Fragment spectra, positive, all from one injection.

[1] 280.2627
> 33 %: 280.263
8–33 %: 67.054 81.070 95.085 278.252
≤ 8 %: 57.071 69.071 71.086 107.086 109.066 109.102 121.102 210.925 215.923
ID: Ion formula probably C18H34NO+. Confidence 0.83. RT = 4.3 min.
Peak formulas, by exact mass: 280.263 C18H34NO+ precursor; 121.102 C9H13+ loss of C9H21NO; 109.102 C8H13+ loss of C10H21NO; 107.086 C8H11+ loss of C10H23NO; 95.085 C7H11+ loss of C11H23NO; 81.070 C6H9+ loss of C12H25NO; 71.086 C5H11+; 69.071 C5H9+; 67.054 C5H7+; 57.071 C4H9+

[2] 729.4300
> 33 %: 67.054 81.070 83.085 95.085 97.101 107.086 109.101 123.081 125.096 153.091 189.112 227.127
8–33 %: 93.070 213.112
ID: Small ions: 109.101 C8H13+, 107.086 C8H11+, 97.101 C7H13+, 95.085 C7H11+, 93.070 C7H9+, 83.085 C6H11+, 81.070 C6H9+, 67.054 C5H7+. RT = 5.1 min

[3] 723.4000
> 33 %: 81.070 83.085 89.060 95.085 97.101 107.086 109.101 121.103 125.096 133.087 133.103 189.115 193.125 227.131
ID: Small ions: 109.101 C8H13+, 107.086 C8H11+, 97.101 C7H13+, 95.085 C7H11+, 89.060 C4H9O2+, 83.085 C6H11+, 81.070 C6H9+. Often a marker: 89.060 (polyethylene glycol unit); isomers are possible. RT = 5.1 min

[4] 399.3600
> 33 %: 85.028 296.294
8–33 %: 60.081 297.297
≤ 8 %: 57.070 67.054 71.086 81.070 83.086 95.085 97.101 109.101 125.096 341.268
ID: Likely pendecamaine, CCCCCCCCCCCCCCCC(=O)NCCC[N+](C)(C)CC(=O)[O-] or a close isomer (C23H46N2O3, [M+H]+). Likely class: Carboxylic acids and derivatives. Confidence 0.75. RT = 5.1 min.
Peak formulas, by exact mass: 296.294 C19H38NO+ loss of C4H9NO2; 109.101 C8H13+; 95.085 C7H11+; 85.028 C4H5O2+; 71.086 C5H11+; 60.081 C3H10N+; 57.070 C4H9+
Possible structures for C23H46N2O3 [M+H]+ (probability): pendecamaine, CCCCCCCCCCCCCCCC(=O)NCCC[N+](C)(C)CC(=O)[O-] (0.75); not listed (0.25)

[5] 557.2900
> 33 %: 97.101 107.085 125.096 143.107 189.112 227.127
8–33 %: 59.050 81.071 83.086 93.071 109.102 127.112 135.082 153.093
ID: Small ions: 109.102 C8H13+, 107.085 C8H11+, 97.101 C7H13+, 93.071 C7H9+, 83.086 C6H11+, 81.071 C6H9+, 59.050 C3H7O+. RT = 4.5 min

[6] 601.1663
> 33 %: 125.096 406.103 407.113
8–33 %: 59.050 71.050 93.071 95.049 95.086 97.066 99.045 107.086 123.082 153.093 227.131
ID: Small ions: 107.086 C8H11+, 99.045 C5H7O2+, 97.066 C6H9O+, 95.086 C7H11+, 93.071 C7H9+, 71.050 C4H7O+, 59.050 C3H7O+. RT = 4.1 min

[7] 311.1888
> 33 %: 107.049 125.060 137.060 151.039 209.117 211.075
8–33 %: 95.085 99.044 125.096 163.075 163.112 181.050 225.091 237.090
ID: Small ions: 95.085 C7H11+. RT = 2.8 min

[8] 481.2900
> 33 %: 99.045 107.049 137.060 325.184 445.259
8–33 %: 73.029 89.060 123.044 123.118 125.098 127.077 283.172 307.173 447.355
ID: Small ions: 127.077 C7H11O2+, 99.045 C5H7O2+, 89.060 C4H9O2+, 73.029 C3H5O2+. Often a marker: 89.060 (polyethylene glycol unit); isomers are possible. RT = 3.2 min

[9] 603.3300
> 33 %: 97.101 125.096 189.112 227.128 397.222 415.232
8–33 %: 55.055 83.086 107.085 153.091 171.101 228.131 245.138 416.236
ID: Small ions: 107.085 C8H11+, 97.101 C7H13+, 83.086 C6H11+, 55.055 C4H7+. RT = 4.8 min

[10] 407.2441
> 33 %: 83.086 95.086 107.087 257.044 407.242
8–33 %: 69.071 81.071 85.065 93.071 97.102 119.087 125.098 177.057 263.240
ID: Small ions: 107.087 C8H11+, 97.102 C7H13+, 95.086 C7H11+, 93.071 C7H9+, 85.065 C5H9O+, 83.086 C6H11+, 81.071 C6H9+, 69.071 C5H9+. RT = 4.8 min

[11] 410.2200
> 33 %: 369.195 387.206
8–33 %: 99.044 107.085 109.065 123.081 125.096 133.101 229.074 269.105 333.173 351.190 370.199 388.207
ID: Small ions: 133.101 C10H13+, 107.085 C8H11+. RT = 3.8 min

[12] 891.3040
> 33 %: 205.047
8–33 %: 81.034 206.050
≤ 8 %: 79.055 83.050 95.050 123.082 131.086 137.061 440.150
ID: Ion C44H52NaO18+, likely [M+Na]+ of C44H52O18; structure open. Confidence 0.77. RT = 3.7 min.
Peak formulas, by exact mass: 205.047 C9H10NaO4+; 81.034 C5H5O+; 79.055 C6H7+
Possible structures for C44H52O18 [M+Na]+ (probability): COc1cc(C(=O)C(CO)Oc2c(OC)cc(C3OCC4C(c5cc(OC)c(OC(CO)C(O)c6cc(OC)c(O)c(OC)c6)c(OC)c5)OCC34)cc2OC)cc(OC)c1O (in silico) (0.14); COc1cc(C(=O)C(CO)Oc2c(OC)cc(C(O)C(CO)Oc3c(OC)cc(C4OCC5C(c6cc(OC)c(O)c(OC)c6)OCC45)cc3OC)cc2OC)cc(OC)c1O (in silico) (0.04); not listed (0.82)

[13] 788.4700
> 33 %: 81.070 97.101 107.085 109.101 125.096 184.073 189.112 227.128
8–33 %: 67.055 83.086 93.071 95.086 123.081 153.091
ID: Small ions: 109.101 C8H13+, 107.085 C8H11+, 97.101 C7H13+, 95.086 C7H11+, 93.071 C7H9+, 83.086 C6H11+, 81.070 C6H9+, 67.055 C5H7+. RT = 5.1 min

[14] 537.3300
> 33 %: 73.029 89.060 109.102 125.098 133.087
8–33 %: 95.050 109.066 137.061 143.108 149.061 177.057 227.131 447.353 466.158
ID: Small ions: 143.108 C8H15O2+, 109.102 C8H13+, 109.066 C7H9O+, 95.050 C6H7O+, 89.060 C4H9O2+, 73.029 C3H5O2+. Often a marker: 89.060 (polyethylene glycol unit); isomers are possible. RT = 3.7 min

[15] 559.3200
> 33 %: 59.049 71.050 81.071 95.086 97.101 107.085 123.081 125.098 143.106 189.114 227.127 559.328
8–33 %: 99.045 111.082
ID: Small ions: 111.082 C7H11O+, 107.085 C8H11+, 99.045 C5H7O2+, 97.101 C7H13+, 95.086 C7H11+, 81.071 C6H9+, 71.050 C4H7O+, 59.049 C3H7O+. RT = 4.4 min

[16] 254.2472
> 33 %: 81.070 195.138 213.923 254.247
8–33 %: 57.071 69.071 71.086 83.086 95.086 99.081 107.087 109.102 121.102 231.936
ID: Ion formula C16H32NO+; adduct and structure open. This ion alone may not settle the call. Confidence 0.96. RT = 4.4 min.
Peak formulas, by exact mass: 254.247 C16H32NO+ precursor; 121.102 C9H13+ loss of C7H19NO; 109.102 C8H13+ loss of C8H19NO; 107.087 C8H11+ loss of C8H21NO; 99.081 C6H11O+ loss of C10H21N; 95.086 C7H11+ loss of C9H21NO; 83.086 C6H11+ loss of C10H21NO; 81.070 C6H9+ loss of C10H23NO; 71.086 C5H11+ loss of C11H21NO; 69.071 C5H9+ loss of C11H23NO; 57.071 C4H9+ loss of C12H23NO

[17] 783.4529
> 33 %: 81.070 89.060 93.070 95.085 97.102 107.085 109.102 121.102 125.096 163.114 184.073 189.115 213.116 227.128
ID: Small ions: 121.102 C9H13+, 109.102 C8H13+, 107.085 C8H11+, 97.102 C7H13+, 95.085 C7H11+, 93.070 C7H9+, 89.060 C4H9O2+, 81.070 C6H9+. Often a marker: 89.060 (polyethylene glycol unit); isomers are possible. RT = 5.1 min

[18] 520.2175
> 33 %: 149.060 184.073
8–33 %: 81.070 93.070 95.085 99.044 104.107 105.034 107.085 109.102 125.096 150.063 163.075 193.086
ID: Ranked ion formulas (unconfirmed): C26H34NO10+ (88% of fragment height). Small ions: 107.085 C8H11+, 104.107 C5H14NO+, 95.085 C7H11+, 93.070 C7H9+, 81.070 C6H9+. Often a marker: 104.107 (choline); isomers are possible. RT = 5.0 min

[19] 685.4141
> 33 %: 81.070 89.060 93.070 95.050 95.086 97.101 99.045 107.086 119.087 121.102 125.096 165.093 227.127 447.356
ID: Small ions: 107.086 C8H11+, 99.045 C5H7O2+, 97.101 C7H13+, 95.086 C7H11+, 95.050 C6H7O+, 93.070 C7H9+, 89.060 C4H9O2+, 81.070 C6H9+. Often a marker: 89.060 (polyethylene glycol unit); isomers are possible. RT = 5.1 min

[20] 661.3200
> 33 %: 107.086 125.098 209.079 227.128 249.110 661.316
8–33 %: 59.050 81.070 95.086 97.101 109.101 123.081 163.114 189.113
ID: Small ions: 109.101 C8H13+, 107.086 C8H11+, 97.101 C7H13+, 95.086 C7H11+, 81.070 C6H9+, 59.050 C3H7O+. RT = 4.9 min

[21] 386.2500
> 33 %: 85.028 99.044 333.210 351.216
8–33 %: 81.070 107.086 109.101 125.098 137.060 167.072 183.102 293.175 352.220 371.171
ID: Ion formula probably C20H36NO6+. A better scan would help confirm this. Confidence 0.80. RT = 3.6 min.
Peak formulas, by exact mass: 351.216 C20H31O5+ loss of H2O + NH3; 293.175 C17H25O4+ loss of C3H11NO2; 183.102 C10H15O3+; 167.072 C12H9N+•; 137.060 C8H9O2+; 109.101 C8H13+; 107.086 C8H11+; 99.044 C5H7O2+; 85.028 C4H5O2+; 81.070 C6H9+

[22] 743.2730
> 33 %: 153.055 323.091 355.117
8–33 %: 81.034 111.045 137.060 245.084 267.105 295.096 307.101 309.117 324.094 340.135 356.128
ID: Small ions: 111.045 C6H7O2+, 81.034 C5H5O+. RT = 3.8 min

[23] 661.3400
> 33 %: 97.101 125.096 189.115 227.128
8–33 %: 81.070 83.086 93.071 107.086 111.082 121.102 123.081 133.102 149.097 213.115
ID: Ion formula probably C32H53O14+. Confidence 0.63. RT = 4.5 min.
Peak formulas, by exact mass: 227.128 C12H19O4+; 133.102 C10H13+; 125.096 C8H13O+; 123.081 C8H11O+; 121.102 C9H13+; 111.082 C7H11O+; 107.086 C8H11+; 97.101 C7H13+; 93.071 C7H9+; 83.086 C6H11+; 81.070 C6H9+

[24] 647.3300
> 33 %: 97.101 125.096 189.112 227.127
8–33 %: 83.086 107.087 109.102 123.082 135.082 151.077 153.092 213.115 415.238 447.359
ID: Small ions: 109.102 C8H13+, 97.101 C7H13+, 83.086 C6H11+. RT = 4.3 min

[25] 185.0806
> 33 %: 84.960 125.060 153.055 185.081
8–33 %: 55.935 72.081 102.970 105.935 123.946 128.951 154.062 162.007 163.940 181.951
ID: Ion C9H13O4+, likely [M+H]+ of C9H12O4; structure open. Some main peaks are unassigned, so the spectrum may be mixed. RT = 2.9 min

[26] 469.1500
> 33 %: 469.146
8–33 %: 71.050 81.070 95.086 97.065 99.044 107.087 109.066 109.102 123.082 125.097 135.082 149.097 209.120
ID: Small ions: 123.082 C8H11O+, 109.102 C8H13+, 109.066 C7H9O+, 107.087 C8H11+, 97.065 C6H9O+, 95.086 C7H11+, 81.070 C6H9+, 71.050 C4H7O+. RT = 4.2 min

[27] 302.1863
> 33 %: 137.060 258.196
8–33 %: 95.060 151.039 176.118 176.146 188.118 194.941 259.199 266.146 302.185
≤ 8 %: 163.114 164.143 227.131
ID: Ranked ion formulas (unconfirmed): C17H24N3O2+ (71% of fragment height). Precursor loses CO2 to 258.196. Small ions: 164.143 C11H18N+, 95.060 C5H7N2+. RT = 3.0 min

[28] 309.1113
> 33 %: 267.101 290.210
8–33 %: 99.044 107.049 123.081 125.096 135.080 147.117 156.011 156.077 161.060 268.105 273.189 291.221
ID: Ion formula probably C19H17O4+. Confidence 0.57. RT = 3.2 min.
Peak formulas, by exact mass: 267.101 C17H15O3+ loss of C2H2O; 161.060 C10H9O2+ loss of C9H8O2; 135.080 C9H11O+ loss of C10H6O3; 123.081 C8H11O+ loss of C11H6O3; 107.049 C7H7O+; 99.044 C5H7O2+

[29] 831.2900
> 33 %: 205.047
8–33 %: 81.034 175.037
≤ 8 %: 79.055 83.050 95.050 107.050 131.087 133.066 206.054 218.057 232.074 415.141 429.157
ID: Small ions: 95.050 C6H7O+, 79.055 C6H7+. RT = 3.6 min

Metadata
Source: Homo sapiens
MS platform: Q Exactive
Preparation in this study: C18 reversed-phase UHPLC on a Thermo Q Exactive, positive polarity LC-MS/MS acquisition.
Material: feces
Method: C18 RP-UHPLC, positive mode, Q Exactive
Title: ONR HumanStudy
Repository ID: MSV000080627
